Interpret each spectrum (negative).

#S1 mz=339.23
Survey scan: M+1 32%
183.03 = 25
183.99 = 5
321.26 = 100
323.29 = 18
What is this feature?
Tentative composition C23H31O2-. The call may need more than this one scan. tR 4994 s. Energy setting: 35.

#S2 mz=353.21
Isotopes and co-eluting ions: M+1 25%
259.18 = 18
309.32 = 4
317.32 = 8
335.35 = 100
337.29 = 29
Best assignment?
Tentative composition C23H29O3-. The call may need more than this one scan. tR 4879 s. Energy setting: 35.

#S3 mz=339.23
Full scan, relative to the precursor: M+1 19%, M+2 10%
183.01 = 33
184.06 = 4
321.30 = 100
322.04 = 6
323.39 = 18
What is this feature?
Tentative composition C23H31O2-. The call may need more than this one scan. tR 4788 s. Energy setting: 35.

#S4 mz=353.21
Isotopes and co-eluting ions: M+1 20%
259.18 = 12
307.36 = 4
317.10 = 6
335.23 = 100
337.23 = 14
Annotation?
Tentative composition C23H29O3-. The call may need more than this one scan. tR 4791 s. Energy setting: 35.

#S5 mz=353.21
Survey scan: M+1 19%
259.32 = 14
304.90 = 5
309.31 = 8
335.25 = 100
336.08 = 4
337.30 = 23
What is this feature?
Tentative composition C23H29O3-. The call may need more than this one scan. tR 4855 s. Energy setting: 35.

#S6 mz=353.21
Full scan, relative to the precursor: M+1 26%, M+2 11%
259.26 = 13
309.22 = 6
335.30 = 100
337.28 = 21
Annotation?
Tentative composition C23H29O3-. The call may need more than this one scan. tR 5093 s. Energy setting: 35.

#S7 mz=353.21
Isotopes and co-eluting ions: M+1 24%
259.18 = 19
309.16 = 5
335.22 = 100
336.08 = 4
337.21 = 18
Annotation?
Tentative composition C23H29O3-. The call may need more than this one scan. tR 4765 s. Energy setting: 35.

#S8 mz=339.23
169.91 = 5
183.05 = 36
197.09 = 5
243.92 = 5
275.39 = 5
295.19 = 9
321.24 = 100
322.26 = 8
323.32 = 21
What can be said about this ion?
Tentative composition C23H31O2-. The call may need more than this one scan. The spectrum may be mixed. tR 4698 s. Energy setting: 35.

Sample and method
MS platform: LTQ-FT (Thermo Fisher Scientific)
Sample metadata: a blank or control run
Data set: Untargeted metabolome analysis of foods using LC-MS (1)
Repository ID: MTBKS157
